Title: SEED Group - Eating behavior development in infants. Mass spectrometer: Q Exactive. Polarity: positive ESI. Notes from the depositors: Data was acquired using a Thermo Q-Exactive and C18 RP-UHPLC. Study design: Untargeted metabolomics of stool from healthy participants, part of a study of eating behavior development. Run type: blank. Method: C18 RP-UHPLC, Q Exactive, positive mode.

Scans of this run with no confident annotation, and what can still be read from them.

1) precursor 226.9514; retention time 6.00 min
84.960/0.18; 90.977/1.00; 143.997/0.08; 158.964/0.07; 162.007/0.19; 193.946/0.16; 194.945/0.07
Reads as inorganic or metal-containing ion.

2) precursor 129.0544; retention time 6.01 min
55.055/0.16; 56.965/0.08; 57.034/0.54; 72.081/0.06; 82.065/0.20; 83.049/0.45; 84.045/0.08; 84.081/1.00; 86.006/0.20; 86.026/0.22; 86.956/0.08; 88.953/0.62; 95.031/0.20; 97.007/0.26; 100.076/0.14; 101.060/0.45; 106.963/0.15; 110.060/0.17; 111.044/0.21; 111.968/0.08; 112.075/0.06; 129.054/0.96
Mass differences fit H2O to 111.044, CO to 101.060, CH2O2 to 83.049, C2H2O3 to 55.055. Low-mass fragments fit 101.060 C5H9O2+, 84.045 C4H6NO+, 83.049 C5H7O+, 57.034 C3H5O+, 55.055 C4H7+.

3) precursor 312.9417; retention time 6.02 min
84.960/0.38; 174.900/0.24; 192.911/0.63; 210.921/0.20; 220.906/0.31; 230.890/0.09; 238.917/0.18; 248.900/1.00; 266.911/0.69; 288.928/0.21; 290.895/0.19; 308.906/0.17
Reads as inorganic or metal-containing ion.

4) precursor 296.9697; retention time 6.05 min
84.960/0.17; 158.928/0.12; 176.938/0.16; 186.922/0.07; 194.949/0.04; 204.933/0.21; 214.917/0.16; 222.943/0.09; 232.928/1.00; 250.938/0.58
Reads as inorganic or metal-containing ion.

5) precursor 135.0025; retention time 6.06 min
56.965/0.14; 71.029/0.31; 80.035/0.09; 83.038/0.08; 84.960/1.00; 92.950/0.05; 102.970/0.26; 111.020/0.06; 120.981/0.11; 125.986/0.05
Reads as inorganic or metal-containing ion. A better scan would help confirm this.

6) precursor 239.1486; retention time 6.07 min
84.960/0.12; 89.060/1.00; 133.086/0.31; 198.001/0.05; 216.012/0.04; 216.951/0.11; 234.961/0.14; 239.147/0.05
[M+H]+ of C10H22O6, probably pentaethylene glycol, OCCOCCOCCOCCOCCO.
Assigned peaks: 89.060 C4H9O2+ (piece *CCOCCO) | 133.086 C6H13O3+ (piece *CCOCCOCCO) | 239.147 precursor
Structure candidates for C10H22O6 [M+H]+, most likely first: pentaethylene glycol, OCCOCCOCCOCCOCCO: 0.87 | other: 0.13

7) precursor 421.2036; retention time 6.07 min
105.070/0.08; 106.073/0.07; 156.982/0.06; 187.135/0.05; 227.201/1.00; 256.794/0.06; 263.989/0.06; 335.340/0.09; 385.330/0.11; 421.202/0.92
C17H34NaO10+; most likely C17H34O10 as [M+Na]+. No structure assigned. This ion alone may not settle the call.
Assigned peaks: 105.070 C8H9+ | 227.201 C14H27O2+ loss of C3H7NaO8 | 421.202 precursor

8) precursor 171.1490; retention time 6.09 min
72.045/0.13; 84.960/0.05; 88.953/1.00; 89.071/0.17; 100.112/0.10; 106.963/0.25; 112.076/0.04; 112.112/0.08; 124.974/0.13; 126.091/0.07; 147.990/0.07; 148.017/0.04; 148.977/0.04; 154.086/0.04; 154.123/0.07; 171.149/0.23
Ion formula probably C9H19N2O+. Much of the strong signal is not assigned to this ion.
